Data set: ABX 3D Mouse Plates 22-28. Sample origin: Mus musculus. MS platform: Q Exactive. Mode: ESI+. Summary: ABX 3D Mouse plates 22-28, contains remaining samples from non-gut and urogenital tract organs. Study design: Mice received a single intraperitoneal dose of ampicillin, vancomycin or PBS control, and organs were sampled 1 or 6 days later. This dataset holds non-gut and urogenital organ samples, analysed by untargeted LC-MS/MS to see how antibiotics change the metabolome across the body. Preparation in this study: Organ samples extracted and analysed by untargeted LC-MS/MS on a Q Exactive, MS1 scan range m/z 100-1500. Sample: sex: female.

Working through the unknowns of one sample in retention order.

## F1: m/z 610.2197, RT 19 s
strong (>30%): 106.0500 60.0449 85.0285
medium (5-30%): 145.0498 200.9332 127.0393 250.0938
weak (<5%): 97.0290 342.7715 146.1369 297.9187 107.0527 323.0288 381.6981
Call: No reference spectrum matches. Formula: undetermined. Low-mass fragments fit 145.0498 C6H9O4+, 127.0393 C6H7O3+, 106.0500 C3H8NO3+, 85.0285 C4H5O2+, 60.0449 C2H6NO+.

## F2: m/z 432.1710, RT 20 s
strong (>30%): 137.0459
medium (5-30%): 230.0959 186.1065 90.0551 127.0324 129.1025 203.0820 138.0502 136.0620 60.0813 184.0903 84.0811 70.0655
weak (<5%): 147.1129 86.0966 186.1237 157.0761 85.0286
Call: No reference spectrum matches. Ranked ion formulas (unconfirmed): C20H26N5O4S+, score 0.08. Low-mass fragments fit 137.0459 C5H5N4O+, 136.0620 C5H6N5+, 129.1025 C6H13N2O+, 90.0551 C3H8NO2+, 84.0811 C5H10N+, 70.0655 C4H8N+, 60.0813 C3H10N+.

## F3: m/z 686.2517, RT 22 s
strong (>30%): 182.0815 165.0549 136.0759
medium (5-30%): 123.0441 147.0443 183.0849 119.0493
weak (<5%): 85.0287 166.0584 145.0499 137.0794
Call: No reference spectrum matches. Formula: undetermined. Low-mass fragments fit 136.0759 C8H10NO+, 123.0441 C7H7O2+.

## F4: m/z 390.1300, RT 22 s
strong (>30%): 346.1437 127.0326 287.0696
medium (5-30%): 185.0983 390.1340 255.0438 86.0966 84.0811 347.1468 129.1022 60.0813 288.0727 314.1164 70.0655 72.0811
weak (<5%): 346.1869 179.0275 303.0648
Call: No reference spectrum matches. Formula: undetermined. Low-mass fragments fit 129.1022 C6H13N2O+, 86.0966 C5H12N+, 84.0811 C5H10N+, 72.0811 C4H10N+, 70.0655 C4H8N+, 60.0813 C3H10N+.

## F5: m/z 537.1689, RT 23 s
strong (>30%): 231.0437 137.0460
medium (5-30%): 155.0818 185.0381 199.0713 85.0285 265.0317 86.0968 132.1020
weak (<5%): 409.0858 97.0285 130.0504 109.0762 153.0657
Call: [2M+H]+ of C10H12N4O5; best candidate, uncertain: Inosine, O=c1nc[nH]c2c1ncn2C1OC(CO)C(O)C1O. Another ion of the same compound would help confirm this. Confidence 0.68.
Annotated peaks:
- 85.0285 = C4H5O2+
- 86.0968 = C5H12N+
- 97.0285 = C5H5O2+
- 132.1020 = C6H14NO2+
- 137.0460 = C5H5N4O+
- 155.0818 = C7H11N2O2+
- 199.0713 = C8H11N2O4+
- 409.0858 = C13H13N8O8+

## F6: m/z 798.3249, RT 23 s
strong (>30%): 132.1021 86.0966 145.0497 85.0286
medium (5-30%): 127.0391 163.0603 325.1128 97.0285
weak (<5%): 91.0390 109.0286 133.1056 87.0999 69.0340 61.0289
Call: Best ion formula, uncertain: C30H56NO23+. Confidence 0.72.
Annotated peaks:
- 85.0286 = C4H5O2+
- 86.0966 = C5H12N+
- 91.0390 = C3H7O3+
- 97.0285 = C5H5O2+
- 127.0391 = C6H7O3+
- 132.1021 = C6H14NO2+
- 145.0497 = C6H9O4+
- 163.0603 = C6H11O5+
- 325.1128 = C12H21O10+

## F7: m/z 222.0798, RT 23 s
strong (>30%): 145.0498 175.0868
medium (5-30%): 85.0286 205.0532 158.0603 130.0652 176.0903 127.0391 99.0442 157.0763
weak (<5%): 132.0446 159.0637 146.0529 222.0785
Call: The ion is C8H16NO4S+. A better scan would help confirm this. Confidence 0.95.
Annotated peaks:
- 85.0286 = C4H5O2+
- 99.0442 = C5H7O2+
- 127.0391 = C6H7O3+ (loss of C2H9NOS)
- 145.0498 = C6H9O4+ (loss of C2H7NS)
- 205.0532 = C8H13O4S+ (loss of NH3)
- 222.0785 = C8H16NO4S+ precursor

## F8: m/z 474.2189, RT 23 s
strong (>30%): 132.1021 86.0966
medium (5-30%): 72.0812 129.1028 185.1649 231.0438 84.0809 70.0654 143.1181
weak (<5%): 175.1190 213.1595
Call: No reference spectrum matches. Ranked ion formulas (unconfirmed): C19H32N5O9+, score 0.13. Low-mass fragments fit 143.1181 C7H15N2O+, 132.1021 C6H14NO2+, 129.1028 C6H13N2O+, 86.0966 C5H12N+, 84.0809 C5H10N+, 72.0812 C4H10N+, 70.0654 C4H8N+.

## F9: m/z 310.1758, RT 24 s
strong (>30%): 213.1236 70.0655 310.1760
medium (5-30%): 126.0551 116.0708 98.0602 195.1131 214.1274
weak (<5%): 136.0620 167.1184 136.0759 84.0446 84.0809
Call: Likely Pro-Pro-Pro, O=C(O)C1CCCN1C(=O)C1CCCN1C(=O)C1CCCN1 or a close isomer (C15H23N3O4, [M+H]+). Likely class: Polypeptides. Confidence 0.79.
Ranked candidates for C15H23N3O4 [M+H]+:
- Pro-Pro-Pro, O=C(O)C1CCCN1C(=O)C1CCCN1C(=O)C1CCCN1 (79%)
- not listed (21%)
Annotated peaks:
- 70.0655 = C4H8N+
- 98.0602 = C5H8NO+
- 116.0708 = C5H10NO2+
- 126.0551 = C6H8NO2+
- 167.1184 = C9H15N2O+
- 195.1131 = C10H15N2O2+
- 213.1236 = C10H17N2O3+ (loss of C5H7NO)
- 310.1760 = C15H24N3O4+ precursor

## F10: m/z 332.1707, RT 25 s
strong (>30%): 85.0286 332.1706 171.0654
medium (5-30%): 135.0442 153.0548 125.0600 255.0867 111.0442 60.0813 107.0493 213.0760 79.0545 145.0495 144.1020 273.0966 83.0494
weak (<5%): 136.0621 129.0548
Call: Tentatively the lipid CAR 8:2;O3 (C15H25NO7, [M+H]+). Confidence 0.51.
Annotated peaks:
- 60.0813 = C3H10N+
- 79.0545 = C6H7+
- 83.0494 = C5H7O+
- 85.0286 = C4H5O2+
- 107.0493 = C7H7O+
- 111.0442 = C6H7O2+
- 125.0600 = C7H9O2+
- 135.0442 = C8H7O2+
- 144.1020 = C7H14NO2+
- 145.0495 = C6H9O4+
- 153.0548 = C8H9O3+
- 171.0654 = C8H11O4+
- 213.0760 = C10H13O5+
- 255.0867 = C12H15O6+ (loss of C3H11NO)
- 273.0966 = C12H17O7+ (loss of C3H9N)
- 332.1706 = C15H26NO7+ precursor

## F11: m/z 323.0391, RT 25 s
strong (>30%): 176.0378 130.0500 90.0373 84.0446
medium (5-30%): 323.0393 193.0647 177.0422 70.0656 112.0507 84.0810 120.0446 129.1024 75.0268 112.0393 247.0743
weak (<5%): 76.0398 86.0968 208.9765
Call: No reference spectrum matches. Formula: undetermined. Low-mass fragments fit 130.0500 C5H8NO3+, 112.0507 C4H6N3O+, 112.0393 C5H6NO2+, 84.0810 C5H10N+, 84.0446 C4H6NO+, 70.0656 C4H8N+.

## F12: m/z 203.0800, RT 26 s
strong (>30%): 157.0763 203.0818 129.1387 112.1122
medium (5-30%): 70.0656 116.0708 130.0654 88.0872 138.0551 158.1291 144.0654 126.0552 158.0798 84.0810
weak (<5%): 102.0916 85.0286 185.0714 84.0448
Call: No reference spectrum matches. Formula: undetermined. Low-mass fragments fit 157.0763 C10H9N2+, 144.0654 C6H10NO3+, 138.0551 C7H8NO2+, 130.0654 C9H8N+, 126.0552 C6H8NO2+, 88.0872 C3H10N3+, 84.0810 C5H10N+, 70.0656 C4H8N+.

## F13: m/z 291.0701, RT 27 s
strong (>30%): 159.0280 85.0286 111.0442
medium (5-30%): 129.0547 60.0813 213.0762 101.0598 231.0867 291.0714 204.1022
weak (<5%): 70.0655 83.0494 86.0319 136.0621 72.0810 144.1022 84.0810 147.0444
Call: Best ion formula, uncertain: C10H12N4NaO5+. Confidence 0.66.
Ranked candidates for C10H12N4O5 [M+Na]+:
- Inosine, O=c1nc[nH]c2c1ncn2C1OC(CO)C(O)C1O (16%)
- not listed (84%)
Annotated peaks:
- 70.0655 = C4H8N+
- 85.0286 = C4H5O2+
- 101.0598 = C5H9O2+
- 111.0442 = C6H7O2+
- 129.0547 = C6H9O3+
- 159.0280 = C5H4N4NaO+
- 291.0714 = C10H12N4NaO5+ precursor

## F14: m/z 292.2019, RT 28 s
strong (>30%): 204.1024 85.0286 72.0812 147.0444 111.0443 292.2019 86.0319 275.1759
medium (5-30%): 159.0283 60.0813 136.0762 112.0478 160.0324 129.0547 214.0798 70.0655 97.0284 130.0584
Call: Ion C16H26N3O2+, likely [M+H]+ of C16H25N3O2; structure open. Confidence 0.79.
Ranked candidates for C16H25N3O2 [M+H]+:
- NCCCCNCCCNC(=O)C=Cc1ccc(O)cc1 (in silico) (6%)
- CC(=O)c1cccc(C(=O)NCCCNCCCCN)c1 (in silico) (4%)
- NCCCCNCCCNC(=O)C=Cc1cccc(O)c1 (in silico) (4%)
- not listed (86%)
Annotated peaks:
- 60.0813 = C3H10N+
- 70.0655 = C4H8N+
- 72.0812 = C4H10N+
- 85.0286 = C4H5O2+
- 97.0284 = C5H5O2+
- 111.0443 = C6H7O2+
- 136.0762 = C8H10NO+
- 147.0444 = C9H7O2+
- 204.1024 = C12H14NO2+ (loss of C4H12N2)
- 275.1759 = C16H23N2O2+ (loss of NH3)
- 292.2019 = C16H26N3O2+ precursor

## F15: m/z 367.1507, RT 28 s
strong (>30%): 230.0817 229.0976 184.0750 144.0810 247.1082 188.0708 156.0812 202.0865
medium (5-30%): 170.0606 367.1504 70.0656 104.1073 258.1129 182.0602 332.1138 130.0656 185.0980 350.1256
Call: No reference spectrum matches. Formula: undetermined. Precursor loses NH3 to 350.1256, H2O + NH3 to 332.1138. Low-mass fragments fit 156.0812 C11H10N+, 144.0810 C10H10N+, 130.0656 C9H8N+, 104.1073 C5H14NO+, 70.0656 C4H8N+.

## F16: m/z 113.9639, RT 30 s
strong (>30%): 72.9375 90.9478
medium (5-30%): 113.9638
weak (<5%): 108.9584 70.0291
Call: Probably not a sample metabolite as such: iron adduct ion, FeC2H4NO+. Confidence 0.97.

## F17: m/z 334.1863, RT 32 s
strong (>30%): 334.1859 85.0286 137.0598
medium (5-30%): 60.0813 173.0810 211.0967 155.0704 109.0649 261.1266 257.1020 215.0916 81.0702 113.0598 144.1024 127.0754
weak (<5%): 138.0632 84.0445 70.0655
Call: Tentatively the lipid CAR 8:1;O3 (C15H27NO7, [M+H]+). Confidence 0.65.
Annotated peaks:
- 60.0813 = C3H10N+
- 81.0702 = C6H9+
- 85.0286 = C4H5O2+
- 109.0649 = C7H9O+
- 113.0598 = C6H9O2+
- 127.0754 = C7H11O2+
- 137.0598 = C8H9O2+
- 144.1024 = C7H14NO2+
- 155.0704 = C8H11O3+
- 173.0810 = C8H13O4+
- 215.0916 = C10H15O5+
- 257.1020 = C12H17O6+ (loss of C3H11NO)
- 334.1859 = C15H28NO7+ precursor

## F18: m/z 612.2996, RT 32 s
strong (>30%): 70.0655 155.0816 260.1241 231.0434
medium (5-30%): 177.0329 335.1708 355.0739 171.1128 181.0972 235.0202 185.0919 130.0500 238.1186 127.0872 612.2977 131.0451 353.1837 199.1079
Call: Ion C26H42N7O10+, likely [M+H]+ of C26H41N7O10; structure open. Confidence 0.75.
Annotated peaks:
- 70.0655 = C4H8N+
- 127.0872 = C6H11N2O+
- 130.0500 = C5H8NO3+
- 131.0451 = C4H7N2O3+
- 155.0816 = C7H11N2O2+
- 171.1128 = C8H15N2O2+
- 181.0972 = C9H13N2O2+
- 185.0919 = C8H13N2O3+
- 199.1079 = C9H15N2O3+
- 235.0202 = C6H7N2O8+
- 238.1186 = C11H16N3O3+
- 260.1241 = C10H18N3O5+
- 612.2977 = C26H42N7O10+ precursor

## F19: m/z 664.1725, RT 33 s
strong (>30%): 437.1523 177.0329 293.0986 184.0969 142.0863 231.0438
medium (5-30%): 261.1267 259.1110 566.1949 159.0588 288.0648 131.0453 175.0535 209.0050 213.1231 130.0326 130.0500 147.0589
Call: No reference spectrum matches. Formula: undetermined. Precursor loses H3PO4 to 566.1949. Low-mass fragments fit 142.0863 C7H12NO2+, 130.0500 C5H8NO3+.

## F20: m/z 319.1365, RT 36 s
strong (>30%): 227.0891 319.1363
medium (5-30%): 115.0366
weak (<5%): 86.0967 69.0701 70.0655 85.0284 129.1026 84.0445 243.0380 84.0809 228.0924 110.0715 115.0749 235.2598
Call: Ion C12H24NaO8+, likely [M+Na]+ of C12H24O8; structure open. A better scan would help confirm this. Confidence 0.86.
Annotated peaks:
- 115.0366 = C3H8NaO3+
- 227.0891 = C9H16NaO5+ (loss of C3H8O3)
- 319.1363 = C12H24NaO8+ precursor

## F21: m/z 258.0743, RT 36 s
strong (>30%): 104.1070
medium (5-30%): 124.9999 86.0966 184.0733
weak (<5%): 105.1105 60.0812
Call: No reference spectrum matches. Ranked ion formulas (unconfirmed): C7H17NO7P+, score 0.19. Low-mass fragments fit 104.1070 C5H14NO+, 86.0966 C5H12N+.

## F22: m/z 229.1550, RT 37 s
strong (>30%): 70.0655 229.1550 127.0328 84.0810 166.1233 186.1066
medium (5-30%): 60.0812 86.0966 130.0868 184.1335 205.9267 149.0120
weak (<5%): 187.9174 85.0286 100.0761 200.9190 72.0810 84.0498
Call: Ion C11H21N2O3+, likely [M+H]+ of C11H20N2O3; structure open. Likely class: Carboxylic acids and derivatives. Confidence 0.78.
Annotated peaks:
- 60.0812 = C3H10N+
- 70.0655 = C4H8N+
- 84.0810 = C5H10N+
- 85.0286 = C4H5O2+
- 86.0966 = C5H12N+
- 100.0761 = C5H10NO+
- 130.0868 = C6H12NO2+ (loss of C5H9NO)
- 166.1233 = C10H16NO+ (loss of CH5NO2)
- 184.1335 = C10H18NO2+ (loss of CH3NO)
- 229.1550 = C11H21N2O3+ precursor

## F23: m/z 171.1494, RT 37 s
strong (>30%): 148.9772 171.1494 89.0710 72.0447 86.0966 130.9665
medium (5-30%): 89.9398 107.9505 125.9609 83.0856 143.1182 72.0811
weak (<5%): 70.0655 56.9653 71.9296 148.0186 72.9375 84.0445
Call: Best ion formula, uncertain: C9H19N2O+.

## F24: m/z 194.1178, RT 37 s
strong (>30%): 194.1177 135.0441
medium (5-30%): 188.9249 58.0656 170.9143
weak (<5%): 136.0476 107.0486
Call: Tentatively (4-carboxyphenyl)methyl-trimethylazanium, C[N+](C)(C)Cc1ccc(C(=O)O)cc1 or a related isomer (C11H16NO2, [M]+). Confidence 0.52.
Ranked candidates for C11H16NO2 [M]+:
- (4-carboxyphenyl)methyl-trimethylazanium, C[N+](C)(C)Cc1ccc(C(=O)O)cc1 (39%)
- (3-carboxyphenyl)methyl-trimethylazanium, C[N+](C)(C)Cc1cccc(C(=O)O)c1 (3%)
- not listed (58%)
Annotated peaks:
- 58.0656 = C3H8N+
- 135.0441 = C8H7O2+ (loss of C3H9N)
- 194.1177 = C11H16NO2+ precursor

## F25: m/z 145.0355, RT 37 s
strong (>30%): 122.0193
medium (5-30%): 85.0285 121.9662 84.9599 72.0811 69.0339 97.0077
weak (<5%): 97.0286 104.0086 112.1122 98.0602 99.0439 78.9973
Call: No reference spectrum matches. Formula: undetermined. Low-mass fragments fit 85.0285 C4H5O2+, 69.0339 C4H5O+.
